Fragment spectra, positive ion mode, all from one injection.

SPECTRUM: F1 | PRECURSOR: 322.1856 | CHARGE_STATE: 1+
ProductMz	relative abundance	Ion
86.0965	100
304.1902	45
146.0601	34
115.0867	24
276.1956	21
216.1347	13
70.0653	12
286.1788	11
130.0653	11
90.0551	10
172.0755	10	C11H10NO+
95.0854	9	C7H11+
121.0649	9	C8H9O+
149.0188	9
81.0701	9	C6H9+
93.0700	8	C7H9+
264.1604	7
69.0701	7	C5H9+
238.0446	7
120.0810	7
67.0544	7	C5H7+
258.1839	7
199.1806	7
87.0442	7	C4H7O2+
123.0803	6	C8H11O+
150.0913	6	C9H12NO+
147.0634	6
136.0755	6
END
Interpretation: The ion is C14H28NO7+. This scan alone may not settle the call. Observed at 136 s.

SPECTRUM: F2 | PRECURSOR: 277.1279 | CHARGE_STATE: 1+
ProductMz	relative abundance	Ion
69.0338	100	C4H5O+
87.0441	97	C4H7O2+
132.0114	39
105.0547	29	C4H9O3+
249.0692	22
155.0705	11	C8H11O3+
113.9637	9
200.1648	9
173.0810	8	C8H13O4+
95.0856	7	C7H11+
168.9955	6
101.0597	6	C5H9O2+
72.0811	6
81.0700	5	C6H9+
119.0854	5	C9H11+
121.1013	5	C9H13+
130.0655	5
118.0653	5
192.0108	5
217.0811	5
159.9695	5
216.1054	5
195.1386	4
91.0540	4	C7H7+
163.1480	4
120.0810	4
114.0010	4
86.0966	4
END
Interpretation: C12H21O7+; most likely C12H20O7 as [M+H]+. No structure assigned. Observed at 136 s.
Ranked candidates for C12H20O7 [M+H]+: 3R-[3R-(3R-Hydroxybutyryloxy)-butyryloxy)buteric acid, CC(O)CC(=O)OC(C)CC(=O)OC(C)CC(=O)O (0.35) | bkos#12, CC1OC(OCCCC(=O)CC(=O)O)C(O)CC1O (0.03) | not listed (0.62)

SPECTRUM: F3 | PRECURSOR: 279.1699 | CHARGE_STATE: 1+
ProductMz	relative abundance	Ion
86.0965	100	C5H12N+
231.1128	16	C13H15N2O2+
166.0863	12	C9H12NO2+
120.0808	10	C8H10N+
261.1020	8
279.1700	4	precursor
130.0652	3
END
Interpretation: Tentatively H-Leu-Phe-OH, CC(C)CC(N)C(=O)NC(Cc1ccccc1)C(=O)O or a related isomer (C15H22N2O3, [M+H]+). Likely class: Carboxylic acids and derivatives. Observed at 138 s.
Ranked candidates for C15H22N2O3 [M+H]+: H-Leu-Phe-OH, CC(C)CC(N)C(=O)NC(Cc1ccccc1)C(=O)O (0.24) | not listed (0.76)

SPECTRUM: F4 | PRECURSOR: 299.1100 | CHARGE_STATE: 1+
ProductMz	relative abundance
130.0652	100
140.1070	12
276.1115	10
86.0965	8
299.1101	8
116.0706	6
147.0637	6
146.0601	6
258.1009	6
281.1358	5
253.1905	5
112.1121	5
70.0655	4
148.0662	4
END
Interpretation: Tentative composition C12H20NaO7+. This scan alone may not settle the call. Some main peaks are unassigned, so the spectrum may be mixed. Observed at 147 s.

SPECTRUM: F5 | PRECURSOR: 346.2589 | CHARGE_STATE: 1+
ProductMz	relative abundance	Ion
60.0448	100
211.1329	16
346.2589	16	precursor
142.1226	13
160.1332	10	C8H18NO2+
196.1331	10
173.1172	10	C9H17O3+
130.1226	7
99.0804	7	C6H11O+
214.1436	6	C11H20NO3+
293.2104	6	C18H29O3+
328.2479	4	C18H34NO4+
172.1331	4
139.1117	4
71.0858	4
155.1065	4
109.1011	3
125.0961	3
END
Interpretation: Tentative composition C18H36NO5+. This scan alone may not settle the call. Observed at 152 s.

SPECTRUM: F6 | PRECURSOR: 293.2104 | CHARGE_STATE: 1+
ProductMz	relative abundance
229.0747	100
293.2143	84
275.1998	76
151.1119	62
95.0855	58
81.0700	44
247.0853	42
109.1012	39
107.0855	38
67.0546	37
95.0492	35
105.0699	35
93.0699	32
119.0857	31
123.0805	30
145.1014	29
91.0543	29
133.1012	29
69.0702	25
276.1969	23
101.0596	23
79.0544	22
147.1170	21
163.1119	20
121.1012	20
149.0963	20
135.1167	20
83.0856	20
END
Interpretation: Mass differences fit H2O to 275.1998. Low-mass fragments fit 163.1119 C11H15O+, 151.1119 C10H15O+, 149.0963 C10H13O+, 147.1170 C11H15+, 145.1014 C11H13+, 135.1167 C10H15+, 133.1012 C10H13+, 123.0805 C8H11O+, 121.1012 C9H13+, 119.0857 C9H11+, 109.1012 C8H13+, 107.0855 C8H11+, 105.0699 C8H9+, 95.0855 C7H11+, 95.0492 C6H7O+, 93.0699 C7H9+, 91.0543 C7H7+, 83.0856 C6H11+, 81.0700 C6H9+, 79.0544 C6H7+, 69.0702 C5H9+, 67.0546 C5H7+. No formula scored well. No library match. Observed at 152 s.

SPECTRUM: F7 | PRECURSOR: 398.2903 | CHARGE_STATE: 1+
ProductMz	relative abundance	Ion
398.2914	100	precursor
70.0654	29	C4H8N+
380.2832	10
156.1385	10	C9H18NO+
96.0808	8	C6H10N+
196.1695	7	C12H22NO+
112.0757	6	C6H10NO+
268.1907	6	C15H26NO3+
72.0811	6	C4H10N+
248.1648	6
86.0965	6	C5H12N+
381.2785	5
194.1541	5	C12H20NO+
114.0914	3	C6H12NO+
81.0702	3	C6H9+
85.0286	3	C4H5O2+
114.0554	3	C5H8NO2+
93.0699	3	C7H9+
228.1601	3	C12H22NO3+
90.0550	2	C3H8NO2+
379.2623	2
84.0810	2	C5H10N+
95.0855	2	C7H11+
212.1649	2	C12H22NO2+
67.0547	2	C5H7+
101.0598	2	C5H9O2+
71.0859	2	C5H11+
89.0599	2
END
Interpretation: Tentative composition C22H40NO5+. Observed at 156 s.

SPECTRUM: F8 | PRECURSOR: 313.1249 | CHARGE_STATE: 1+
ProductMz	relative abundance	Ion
313.1252	100	precursor
209.0785	21	C9H14NaO4+
213.0734	15	C8H14NaO5+
295.2463	14
121.1012	9	C9H13+
223.0944	8	C10H16NaO4+
294.2432	7
81.0700	7	C6H9+
95.0855	6	C7H11+
221.1904	5
67.0546	4	C5H7+
93.0700	4	C7H9+
277.2147	4
170.1539	4
107.0856	4	C8H11+
57.0339	3	C3H5O+
135.1167	3	C10H15+
203.1275	3	C10H19O4+
109.1012	3	C8H13+
79.0545	3	C6H7+
69.0702	3	C5H9+
199.0581	3	C7H12NaO5+
276.2031	3
99.0804	3	C6H11O+
123.1167	3	C9H15+
195.0630	3	C8H12NaO4+
83.0857	2	C6H11+
97.1012	2	C7H13+
END
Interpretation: Tentative composition C13H22NaO7+. This scan alone may not settle the call. Observed at 162 s.

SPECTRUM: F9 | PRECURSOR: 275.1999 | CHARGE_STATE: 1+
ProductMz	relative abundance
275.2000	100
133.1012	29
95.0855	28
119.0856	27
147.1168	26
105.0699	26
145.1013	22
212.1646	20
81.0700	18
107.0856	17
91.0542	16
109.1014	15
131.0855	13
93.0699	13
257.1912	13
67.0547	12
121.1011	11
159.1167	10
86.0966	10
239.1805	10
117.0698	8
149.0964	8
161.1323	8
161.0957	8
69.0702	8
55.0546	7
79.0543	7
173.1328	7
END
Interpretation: Low-mass fragments fit 173.1328 C13H17+, 161.1323 C12H17+, 159.1167 C12H15+, 149.0964 C10H13O+, 147.1168 C11H15+, 145.1013 C11H13+, 133.1012 C10H13+, 131.0855 C10H11+, 121.1011 C9H13+, 119.0856 C9H11+, 117.0698 C9H9+, 109.1014 C8H13+, 107.0856 C8H11+, 105.0699 C8H9+, 95.0855 C7H11+, 93.0699 C7H9+, 91.0542 C7H7+, 86.0966 C5H12N+, 81.0700 C6H9+, 79.0543 C6H7+, 69.0702 C5H9+, 67.0547 C5H7+, 55.0546 C4H7+. No formula scored well. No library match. Observed at 167 s.

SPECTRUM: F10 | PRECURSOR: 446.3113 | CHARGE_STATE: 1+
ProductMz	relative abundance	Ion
160.0969	100	C7H14NO3+
114.0914	36
446.3134	15	precursor
118.0863	15
260.1854	11	C13H26NO4+
142.0863	8
86.0965	5
293.2107	4
132.1019	4
211.1332	4	C12H19O3+
72.0810	4
161.1006	3
101.0597	3
70.0654	3
END
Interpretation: Tentative composition C23H44NO7+. This scan alone may not settle the call. Observed at 171 s.

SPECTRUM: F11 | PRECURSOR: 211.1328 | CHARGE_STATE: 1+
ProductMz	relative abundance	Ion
194.1540	100
81.0336	90	C5H5O+
193.1223	59	C12H17O2+
83.0856	47	C6H11+
147.1168	44	C11H15+
95.0491	43	C6H7O+
81.0700	40	C6H9+
175.1118	34	C12H15O+
83.0492	33	C5H7O+
133.1010	30	C10H13+
211.1320	29	precursor
119.0855	29	C9H11+
91.0543	28	C7H7+
105.0699	28	C8H9+
67.0546	28	C5H7+
157.1014	27	C12H13+
79.0544	25	C6H7+
93.0699	25	C7H9+
151.1118	23	C10H15O+
165.1274	19	C11H17O+
131.0856	18	C10H11+
95.0855	18	C7H11+
121.1012	17	C9H13+
111.0805	17	C7H11O+
69.0702	16	C5H9+
55.0547	16	C4H7+
107.0855	16	C8H11+
129.0698	14	C10H9+
END
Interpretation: The ion is C12H19O3+. Observed at 172 s.
Ranked candidates for C12H18O3 [M+H]+: 2-furan-octanoic acid, O=C(O)CCCCCCCc1ccco1 (0.47) | not listed (0.53)

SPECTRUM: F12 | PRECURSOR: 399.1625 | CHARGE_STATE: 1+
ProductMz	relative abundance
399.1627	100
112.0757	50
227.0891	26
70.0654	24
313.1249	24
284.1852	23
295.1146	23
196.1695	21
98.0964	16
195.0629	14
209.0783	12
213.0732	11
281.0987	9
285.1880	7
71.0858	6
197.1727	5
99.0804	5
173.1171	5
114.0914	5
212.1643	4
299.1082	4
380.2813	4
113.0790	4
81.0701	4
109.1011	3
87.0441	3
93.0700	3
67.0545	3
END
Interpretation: Low-mass fragments fit 114.0914 C6H12NO+, 109.1011 C8H13+, 98.0964 C6H12N+, 93.0700 C7H9+, 87.0441 C4H7O2+, 81.0701 C6H9+, 71.0858 C5H11+, 70.0654 C4H8N+, 67.0545 C5H7+. No formula scored well. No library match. Observed at 173 s.

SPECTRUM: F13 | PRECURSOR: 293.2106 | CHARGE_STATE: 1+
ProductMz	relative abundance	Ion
275.1991	100
293.2109	62	precursor
95.0855	56	C7H11+
81.0700	40	C6H9+
107.0855	40	C8H11+
67.0545	38	C5H7+
145.1012	38	C11H13+
109.1012	37	C8H13+
151.1118	37	C10H15O+
95.0491	34	C6H7O+
93.0699	32	C7H9+
119.0856	31	C9H11+
133.1011	30	C10H13+
149.0962	29	C10H13O+
163.1118	28	C11H15O+
105.0699	27	C8H9+
121.1012	26	C9H13+
257.1898	25	C18H25O+
79.0544	25	C6H7+
91.0542	24	C7H7+
55.0547	22	C4H7+
147.1168	22	C11H15+
83.0856	22	C6H11+
131.0856	22	C10H11+
274.2162	22
69.0701	22	C5H9+
159.1169	20	C12H15+
239.1796	18	C18H23+
END
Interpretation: The ion is C18H29O3+. Likely class: Fatty Acyls. Observed at 174 s.

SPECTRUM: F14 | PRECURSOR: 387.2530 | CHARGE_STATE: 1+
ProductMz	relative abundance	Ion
258.1697	100
369.2426	86	C24H33O3+
323.2367	44	C23H31O+
351.2321	34	C24H31O2+
387.2543	31	precursor
341.2477	30	C23H33O2+
259.1728	29
228.1960	19
123.0804	19	C8H11O+
305.2259	16	C23H29+
197.1325	14	C15H17+
333.2216	13	C24H29O+
95.0856	13	C7H11+
370.2462	12
128.1433	12
93.0698	12	C7H9+
81.0700	12	C6H9+
159.1170	12	C12H15+
107.0856	12	C8H11+
145.1013	11	C11H13+
147.1168	10	C11H15+
209.1329	10	C16H17+
222.1490	10
100.0757	9
105.0700	9	C8H9+
243.1379	8	C16H19O2+
119.0856	8	C9H11+
131.0856	8	C10H11+
END
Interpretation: The ion is C24H35O4+. Likely class: Steroids and steroid derivatives. Observed at 178 s.
Ranked candidates for C24H34O4 [M+H]+: 3,12-Dioxo-5beta-chol-14-en-24-oic Acid, CC(CCC(=O)O)C1CC=C2C3CCC4CC(=O)CCC4(C)C3CC(=O)C21C (0.29) | 7,12-Dioxochol-5-en-24-oic Acid, CC(CCC(=O)O)C1CCC2C3C(=O)C=C4CCCCC4(C)C3CC(=O)C12C (0.11) | not listed (0.60)

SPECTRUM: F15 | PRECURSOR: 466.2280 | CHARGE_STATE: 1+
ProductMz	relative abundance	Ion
69.0338	100	C4H5O+
155.0703	32	C8H11O3+
87.0441	21	C4H7O2+
173.0809	12	C8H13O4+
259.1173	9	C12H19O6+
121.0648	7	C8H9O+
191.0914	5	C8H15O5+
105.0546	4	C4H9O3+
277.1278	4	C12H21O7+
180.1020	4
END
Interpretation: Tentatively CC(O)CC(=O)OC(C)CC(=O)OC(C)CC(=O)OC(C)CC(=O)OC(C)CC(=O)O (C20H32O11, [M+NH4]+). Likely class: Carboxylic acids and derivatives. Observed at 179 s.
Ranked candidates for C20H32O11 [M+NH4]+: CC(O)CC(=O)OC(C)CC(=O)OC(C)CC(=O)OC(C)CC(=O)OC(C)CC(=O)O (0.68) | not listed (0.32)

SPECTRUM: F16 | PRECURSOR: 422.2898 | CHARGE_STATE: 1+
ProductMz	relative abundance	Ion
369.2427	100	C24H33O3+
351.2320	45	C24H31O2+
387.2532	38	C24H35O4+
243.1378	17
333.2210	13	C24H29O+
422.2900	12	precursor
370.2459	10
323.2366	8	C23H31O+
405.2640	7	C24H37O5+
209.1325	6	C16H17+
352.2357	5
227.1433	5	C16H19O+
229.1591	4	C16H21O+
305.2260	4	C23H29+
281.1895	4
388.2564	4
293.1895	4
223.1479	3
157.1014	3
199.1481	3
END
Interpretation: Tentatively 3a-7,12-diketo-cholanic-acid, CC(CCC(=O)O)C1CCC2C3C(=O)CC4CC(O)CCC4(C)C3CC(=O)C12C or a related isomer (C24H36O5, [M+NH4]+). Likely class: Steroids and steroid derivatives. Observed at 194 s.
Ranked candidates for C24H36O5 [M+NH4]+: 3a-7,12-diketo-cholanic-acid, CC(CCC(=O)O)C1CCC2C3C(=O)CC4CC(O)CCC4(C)C3CC(=O)C12C (0.46) | not listed (0.54)

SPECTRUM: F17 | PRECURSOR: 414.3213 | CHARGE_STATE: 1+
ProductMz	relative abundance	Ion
228.1959	100	C13H26NO2+
414.3219	14	precursor
112.0757	11	C6H10NO+
286.2010	11	C15H28NO4+
210.1853	8	C13H24NO+
229.1993	7
128.1434	5	C8H18N+
101.0597	3
END
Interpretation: The ion is C23H44NO5+. This scan alone may not settle the call. Observed at 195 s.

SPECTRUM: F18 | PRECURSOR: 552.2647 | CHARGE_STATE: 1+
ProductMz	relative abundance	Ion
69.0338	100	C4H5O+
155.0703	35	C8H11O3+
87.0441	14	C4H7O2+
173.0809	8	C8H13O4+
259.1175	8	C12H19O6+
241.1069	4
191.0915	4
345.1548	3
END
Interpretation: Likely CC(O)CC(=O)OC(C)CC(=O)OC(C)CC(=O)OC(C)CC(=O)OC(C)CC(=O)OC(C)CC(=O)O (C24H38O13, [M+NH4]+). Likely class: Carboxylic acids and derivatives. Observed at 196 s.
Ranked candidates for C24H38O13 [M+NH4]+: CC(O)CC(=O)OC(C)CC(=O)OC(C)CC(=O)OC(C)CC(=O)OC(C)CC(=O)OC(C)CC(=O)O (0.79) | not listed (0.21)

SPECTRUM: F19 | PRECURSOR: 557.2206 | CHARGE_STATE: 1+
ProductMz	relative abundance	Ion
557.2209	100	precursor
281.0992	75	C12H18NaO6+
195.0629	50	C8H12NaO4+
367.1365	40	C16H24NaO8+
299.1096	37	C12H20NaO7+
213.0734	22	C8H14NaO5+
385.1471	19	C16H26NaO9+
453.1733	15
471.1840	11
282.1019	4
368.1402	3
END
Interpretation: Likely CC(O)CC(=O)OC(C)CC(=O)OC(C)CC(=O)OC(C)CC(=O)OC(C)CC(=O)OC(C)CC(=O)O (C24H38O13, [M+Na]+). Likely class: Carboxylic acids and derivatives. Observed at 196 s.
Ranked candidates for C24H38O13 [M+Na]+: CC(O)CC(=O)OC(C)CC(=O)OC(C)CC(=O)OC(C)CC(=O)OC(C)CC(=O)OC(C)CC(=O)O (0.79) | not listed (0.21)

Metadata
Source given for the study: environmental samples
Mass spectrometer: Q Exactive
Preparation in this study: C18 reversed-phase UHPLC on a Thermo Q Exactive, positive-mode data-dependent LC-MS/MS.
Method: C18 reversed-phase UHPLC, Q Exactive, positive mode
Study: EMP 500 Metabolomics
